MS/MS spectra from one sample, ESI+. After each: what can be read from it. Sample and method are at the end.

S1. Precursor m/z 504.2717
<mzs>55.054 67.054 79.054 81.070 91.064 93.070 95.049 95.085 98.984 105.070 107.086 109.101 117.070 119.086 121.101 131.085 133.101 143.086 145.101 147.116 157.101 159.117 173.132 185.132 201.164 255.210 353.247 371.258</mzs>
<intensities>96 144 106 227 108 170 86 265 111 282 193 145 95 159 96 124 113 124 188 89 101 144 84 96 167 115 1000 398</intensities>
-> Fragments with one fitting formula: 173.132 C13H17+, 159.117 C12H15+, 157.101 C12H13+, 147.116 C11H15+, 145.101 C11H13+, 143.086 C11H11+, 133.101 C10H13+, 131.085 C10H11+, 121.101 C9H13+, 119.086 C9H11+, 117.070 C9H9+, 109.101 C8H13+, 107.086 C8H11+, 105.070 C8H9+, 95.085 C7H11+, 95.049 C6H7O+, 93.070 C7H9+, 81.070 C6H9+, 79.054 C6H7+, 67.054 C5H7+, 55.054 C4H7+. Tentative formulas, best first: C24H43NO8P+ (score 0.36, explains 96%). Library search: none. Retention time: 5.2 min.

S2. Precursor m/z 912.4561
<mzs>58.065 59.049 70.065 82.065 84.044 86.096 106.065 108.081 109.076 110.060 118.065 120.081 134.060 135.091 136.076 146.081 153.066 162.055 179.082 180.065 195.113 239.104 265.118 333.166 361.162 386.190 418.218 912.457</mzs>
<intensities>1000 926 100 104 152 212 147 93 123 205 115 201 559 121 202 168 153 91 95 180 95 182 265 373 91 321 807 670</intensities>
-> Ion formula probably C42H62N11O12+. This ion alone may not settle the call. Confidence 0.70. Retention time: 3.9 min.
Peaks:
  m/z 58.065 C3H8N+
  m/z 59.049 C3H7O+
  m/z 70.065 C4H8N+
  m/z 82.065 C5H8N+
  m/z 84.044 C4H6NO+
  m/z 86.096 C5H12N+
  m/z 106.065 C7H8N+
  m/z 108.081 C7H10N+
  m/z 109.076 C6H9N2+
  m/z 110.060 C6H8NO+
  m/z 118.065 C8H8N+
  m/z 120.081 C8H10N+
  m/z 134.060 C8H8NO+
  m/z 135.091 C8H11N2+
  m/z 136.076 C8H10NO+
  m/z 146.081 C6H12NO3+
  m/z 153.066 C7H9N2O2+
  m/z 162.055 C9H8NO2+
  m/z 180.065 C9H10NO3+
  m/z 195.113 C10H15N2O2+
  m/z 239.104 C12H11N6+
  m/z 265.118 C13H17N2O4+
  m/z 912.457 precursor

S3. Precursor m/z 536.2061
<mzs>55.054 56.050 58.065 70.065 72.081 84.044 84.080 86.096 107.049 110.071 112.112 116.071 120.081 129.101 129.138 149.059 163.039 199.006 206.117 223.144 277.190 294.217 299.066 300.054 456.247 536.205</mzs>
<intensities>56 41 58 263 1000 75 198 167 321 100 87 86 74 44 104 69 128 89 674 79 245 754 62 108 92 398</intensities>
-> Likely formula C25H33N3O8S ([M+H]+, ion C25H34N3O8S+). Confidence 0.79. Retention time: 3.5 min.
Peaks:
  m/z 55.054 C4H7+
  m/z 56.050 C3H6N+
  m/z 58.065 C3H8N+
  m/z 70.065 C4H8N+
  m/z 72.081 C4H10N+
  m/z 84.044 C4H6NO+
  m/z 84.080 C5H10N+
  m/z 86.096 C5H12N+
  m/z 107.049 C7H7O+
  m/z 110.071 C5H8N3+
  m/z 112.112 C7H14N+
  m/z 116.071 C5H10NO2+
  m/z 120.081 C8H10N+
  m/z 129.101 C6H13N2O+
  m/z 129.138 C7H17N2+
  m/z 149.059 C9H9O2+
  m/z 163.039 C9H7O3+
  m/z 199.006 C8H7O4S+
  m/z 206.117 C12H16NO2+
  m/z 223.144 C12H19N2O2+
  m/z 277.190 C16H25N2O2+
  m/z 294.217 C16H28N3O2+
  m/z 299.066 C15H11N2O5+
  m/z 300.054 C12H14NO6S+
  m/z 536.205 precursor

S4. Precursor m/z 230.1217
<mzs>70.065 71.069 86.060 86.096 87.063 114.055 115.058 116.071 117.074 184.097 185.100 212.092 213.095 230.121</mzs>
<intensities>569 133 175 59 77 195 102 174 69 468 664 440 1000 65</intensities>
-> Likely formula C10H16N2O4 ([M+H]+, ion C10H17N2O4+). Likely class: Carboxylic acids and derivatives. The selected precursor is its M+1 isotope peak. Confidence 0.92. Retention time: 2.3 min.

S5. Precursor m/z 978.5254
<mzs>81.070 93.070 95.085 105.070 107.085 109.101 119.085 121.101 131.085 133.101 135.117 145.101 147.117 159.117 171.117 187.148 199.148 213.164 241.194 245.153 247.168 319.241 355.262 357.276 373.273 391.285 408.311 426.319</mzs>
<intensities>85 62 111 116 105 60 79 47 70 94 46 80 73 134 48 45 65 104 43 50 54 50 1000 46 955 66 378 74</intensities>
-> Ion formula probably C47H80NO20+. Confidence 0.53. Retention time: 6.2 min.
Peaks:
  m/z 81.070 C6H9+
  m/z 93.070 C7H9+
  m/z 95.085 C7H11+
  m/z 105.070 C8H9+
  m/z 107.085 C8H11+
  m/z 109.101 C8H13+
  m/z 119.085 C9H11+
  m/z 121.101 C9H13+
  m/z 131.085 C10H11+
  m/z 133.101 C10H13+
  m/z 135.117 C10H15+
  m/z 145.101 C11H13+
  m/z 147.117 C11H15+
  m/z 159.117 C12H15+
  m/z 171.117 C13H15+
  m/z 187.148 C14H19+
  m/z 199.148 C15H19+
  m/z 213.164 C16H21+
  m/z 245.153 C16H21O2+
  m/z 319.241 C24H31+
  m/z 355.262 C24H35O2+
  m/z 373.273 C24H37O3+
  m/z 391.285 C24H39O4+
  m/z 408.311 C24H42NO4+

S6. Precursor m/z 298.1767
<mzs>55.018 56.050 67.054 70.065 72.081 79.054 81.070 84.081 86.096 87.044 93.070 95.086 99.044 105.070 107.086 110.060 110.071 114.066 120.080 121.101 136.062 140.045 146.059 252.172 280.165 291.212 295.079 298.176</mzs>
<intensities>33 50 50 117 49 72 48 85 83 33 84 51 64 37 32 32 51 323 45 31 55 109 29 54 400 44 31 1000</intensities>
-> Ion formula probably C14H24N3O4+. Likely class: Carboxylic acids and derivatives. This scan alone may not settle the call. Confidence 0.83. Retention time: 3.5 min.
Peaks:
  m/z 55.018 C3H3O+
  m/z 56.050 C3H6N+
  m/z 67.054 C5H7+
  m/z 70.065 C4H8N+
  m/z 72.081 C4H10N+
  m/z 79.054 C6H7+
  m/z 81.070 C6H9+
  m/z 84.081 C5H10N+
  m/z 86.096 C5H12N+
  m/z 87.044 C4H7O2+
  m/z 93.070 C7H9+
  m/z 95.086 C7H11+
  m/z 99.044 C5H7O2+
  m/z 105.070 C8H9+
  m/z 107.086 C8H11+
  m/z 110.060 C6H8NO+
  m/z 110.071 C5H8N3+
  m/z 114.066 C4H8N3O+
  m/z 120.080 C8H10N+
  m/z 121.101 C9H13+
  m/z 136.062 C7H8N2O+•
  m/z 140.045 C5H6N3O2+
  m/z 146.059 C9H8NO+
  m/z 280.165 C14H22N3O3+ (loss of H2O)
  m/z 298.176 precursor

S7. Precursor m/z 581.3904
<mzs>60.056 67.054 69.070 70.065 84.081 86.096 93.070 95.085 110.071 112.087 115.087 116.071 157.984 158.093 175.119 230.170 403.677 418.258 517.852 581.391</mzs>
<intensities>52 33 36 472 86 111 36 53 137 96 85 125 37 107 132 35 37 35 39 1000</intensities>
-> Tentative formulas, best first: C30H53N4O7+ (score 0.87, explains 89%). If right, neutral C30H52N4O7, [M+H]+. Under C30H53N4O7+: fragment formulas: 418.258 C24H36NO5+, 175.119 C6H15N4O2+, 158.093 C6H12N3O2+, 116.071 C5H10NO2+, 115.087 C5H11N2O+, 112.087 C5H10N3+, 110.071 C5H8N3+, 95.085 C7H11+, 93.070 C7H9+, 86.096 C5H12N+, 84.081 C5H10N+, 70.065 C4H8N+, 69.070 C5H9+, 67.054 C5H7+. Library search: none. Retention time: 4.4 min.

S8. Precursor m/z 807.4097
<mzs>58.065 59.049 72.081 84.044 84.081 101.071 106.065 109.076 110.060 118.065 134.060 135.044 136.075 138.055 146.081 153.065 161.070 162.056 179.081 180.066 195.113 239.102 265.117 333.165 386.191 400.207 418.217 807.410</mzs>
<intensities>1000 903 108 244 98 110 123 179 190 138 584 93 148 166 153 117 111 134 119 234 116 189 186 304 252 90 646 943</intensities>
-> Fragments with one fitting formula: 153.065 C7H9N2O2+, 146.081 C6H12NO3+, 138.055 C7H8NO2+, 136.075 C8H10NO+, 118.065 C8H8N+, 110.060 C6H8NO+, 109.076 C6H9N2+, 106.065 C7H8N+, 101.071 C4H9N2O+, 84.081 C5H10N+, 84.044 C4H6NO+, 72.081 C4H10N+, 59.049 C3H7O+, 58.065 C3H8N+. Commonly read as 84.044 (glutamate or glutamine fragment), though other structures fit. Formula: undetermined. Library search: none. Retention time: 3.2 min.

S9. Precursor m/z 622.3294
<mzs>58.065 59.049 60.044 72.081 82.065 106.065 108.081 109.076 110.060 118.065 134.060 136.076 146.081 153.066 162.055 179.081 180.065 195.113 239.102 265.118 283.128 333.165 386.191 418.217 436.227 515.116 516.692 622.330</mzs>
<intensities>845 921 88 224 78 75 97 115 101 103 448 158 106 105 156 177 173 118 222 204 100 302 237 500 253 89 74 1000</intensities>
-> Ion formula probably C25H45N9NaO8+. This ion alone may not settle the call. Confidence 0.70. Retention time: 1.4 min.
Peaks:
  m/z 58.065 C3H8N+
  m/z 59.049 C3H7O+
  m/z 60.044 C2H6NO+
  m/z 72.081 C4H10N+
  m/z 82.065 C5H8N+
  m/z 106.065 C7H8N+
  m/z 108.081 C7H10N+
  m/z 109.076 C6H9N2+
  m/z 110.060 C6H8NO+
  m/z 118.065 C8H8N+
  m/z 134.060 C8H8NO+
  m/z 136.076 C8H10NO+
  m/z 146.081 C6H12NO3+
  m/z 153.066 C7H9N2O2+
  m/z 162.055 C9H8NO2+
  m/z 179.081 C9H11N2O2+
  m/z 180.065 C9H10NO3+
  m/z 195.113 C10H15N2O2+
  m/z 622.330 precursor

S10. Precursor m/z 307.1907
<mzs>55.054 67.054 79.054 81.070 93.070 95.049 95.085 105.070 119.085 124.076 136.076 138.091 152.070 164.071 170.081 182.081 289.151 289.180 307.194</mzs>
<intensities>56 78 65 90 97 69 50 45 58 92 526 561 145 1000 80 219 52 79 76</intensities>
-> Fragments with one fitting formula: 119.085 C9H11+, 95.085 C7H11+, 95.049 C6H7O+, 93.070 C7H9+, 81.070 C6H9+, 79.054 C6H7+, 67.054 C5H7+, 55.054 C4H7+. Formula: undetermined. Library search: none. Retention time: 4.3 min.

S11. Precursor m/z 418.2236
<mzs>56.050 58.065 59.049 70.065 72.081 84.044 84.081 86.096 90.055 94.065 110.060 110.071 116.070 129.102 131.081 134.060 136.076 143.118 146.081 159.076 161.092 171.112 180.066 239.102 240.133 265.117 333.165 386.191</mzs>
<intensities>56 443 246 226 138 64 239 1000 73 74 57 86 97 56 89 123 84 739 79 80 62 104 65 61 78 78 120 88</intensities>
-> Fragments with one fitting formula: 171.112 C8H15N2O2+, 161.092 C6H13N2O3+, 159.076 C6H11N2O3+, 146.081 C6H12NO3+, 143.118 C7H15N2O+, 136.076 C8H10NO+, 131.081 C5H11N2O2+, 129.102 C6H13N2O+, 116.070 C5H10NO2+, 110.071 C5H8N3+, 110.060 C6H8NO+, 94.065 C6H8N+, 90.055 C3H8NO2+, 86.096 C5H12N+, 84.081 C5H10N+, 84.044 C4H6NO+, 72.081 C4H10N+, 70.065 C4H8N+, 59.049 C3H7O+, 58.065 C3H8N+, 56.050 C3H6N+. Commonly read as 86.096 (leucine or isoleucine immonium), 84.081 (lysine or pipecolate immonium), 70.065 (proline immonium), though other structures fit. Tentative formulas, best first: C24H28N5O2+ (score 0.21, explains 79%). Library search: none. Retention time: 3.4 min.

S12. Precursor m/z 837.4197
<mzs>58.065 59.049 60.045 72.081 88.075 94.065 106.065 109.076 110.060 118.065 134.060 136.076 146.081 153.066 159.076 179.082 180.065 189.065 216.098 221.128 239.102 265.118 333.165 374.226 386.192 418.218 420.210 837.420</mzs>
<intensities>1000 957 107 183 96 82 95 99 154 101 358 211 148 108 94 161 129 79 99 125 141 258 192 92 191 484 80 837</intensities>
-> Ion formula probably C34H61N8O16+. This ion alone may not settle the call. Confidence 0.57. Retention time: 2.8 min.
Peaks:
  m/z 58.065 C3H8N+
  m/z 59.049 C3H7O+
  m/z 60.045 C2H6NO+
  m/z 72.081 C4H10N+
  m/z 88.075 C4H10NO+
  m/z 94.065 C6H8N+
  m/z 106.065 C7H8N+
  m/z 109.076 C6H9N2+
  m/z 110.060 C6H8NO+
  m/z 118.065 C8H8N+
  m/z 134.060 C8H8NO+
  m/z 136.076 C8H10NO+
  m/z 146.081 C6H12NO3+
  m/z 153.066 C7H9N2O2+
  m/z 159.076 C6H11N2O3+
  m/z 179.082 C9H11N2O2+
  m/z 180.065 C9H10NO3+
  m/z 216.098 C8H14N3O4+
  m/z 221.128 C12H17N2O2+
  m/z 239.102 C11H15N2O4+
  m/z 265.118 C13H17N2O4+
  m/z 333.165 C14H25N2O7+
  m/z 837.420 precursor

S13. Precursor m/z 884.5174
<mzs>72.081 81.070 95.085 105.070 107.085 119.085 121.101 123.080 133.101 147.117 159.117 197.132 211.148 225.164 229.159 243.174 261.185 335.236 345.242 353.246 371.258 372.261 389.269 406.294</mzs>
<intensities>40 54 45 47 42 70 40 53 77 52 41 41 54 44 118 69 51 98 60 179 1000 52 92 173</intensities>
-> Fragments with one fitting formula: 147.117 C11H15+, 133.101 C10H13+, 123.080 C8H11O+, 119.085 C9H11+, 81.070 C6H9+. Formula: undetermined. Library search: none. Retention time: 5.3 min.

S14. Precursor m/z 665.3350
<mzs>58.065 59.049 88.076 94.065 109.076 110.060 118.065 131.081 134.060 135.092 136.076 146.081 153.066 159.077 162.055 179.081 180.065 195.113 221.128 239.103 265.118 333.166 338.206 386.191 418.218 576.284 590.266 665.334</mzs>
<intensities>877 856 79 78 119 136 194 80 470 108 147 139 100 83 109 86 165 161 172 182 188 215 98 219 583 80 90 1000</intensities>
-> Fragments with one fitting formula: 159.077 C6H11N2O3+, 153.066 C7H9N2O2+, 146.081 C6H12NO3+, 136.076 C8H10NO+, 135.092 C8H11N2+, 131.081 C5H11N2O2+, 118.065 C8H8N+, 110.060 C6H8NO+, 109.076 C6H9N2+, 94.065 C6H8N+, 88.076 C4H10NO+, 59.049 C3H7O+, 58.065 C3H8N+. Commonly read as 136.076 (tyrosine immonium), though other structures fit. Tentative formulas, best first: C27H49N6O13+ (score 0.22, explains 100%). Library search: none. Retention time: 1.7 min.

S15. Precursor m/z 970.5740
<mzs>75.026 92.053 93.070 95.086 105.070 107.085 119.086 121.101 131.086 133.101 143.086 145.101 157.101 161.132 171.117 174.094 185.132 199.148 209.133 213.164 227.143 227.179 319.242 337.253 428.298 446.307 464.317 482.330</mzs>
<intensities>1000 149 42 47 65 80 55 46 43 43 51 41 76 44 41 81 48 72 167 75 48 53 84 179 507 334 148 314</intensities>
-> Fragments with one fitting formula: 157.101 C12H13+, 143.086 C11H11+, 119.086 C9H11+, 107.085 C8H11+, 105.070 C8H9+. Formula: undetermined. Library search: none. Retention time: 6.3 min.

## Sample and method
Organism: Mus musculus
Acquired on: Q Exactive
Study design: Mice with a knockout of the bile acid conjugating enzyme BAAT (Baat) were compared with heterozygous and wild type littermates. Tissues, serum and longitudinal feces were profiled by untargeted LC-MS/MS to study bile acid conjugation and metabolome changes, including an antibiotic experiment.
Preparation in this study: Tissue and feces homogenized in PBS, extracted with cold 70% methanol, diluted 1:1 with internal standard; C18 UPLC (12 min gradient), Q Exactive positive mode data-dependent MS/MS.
Genotype: Baat knockout
Extract: 70% methanol
Material: feces
Data set: BAAT knockout mouse metabolome
Keywords: Mouse, bile acid, BAAT
Accession: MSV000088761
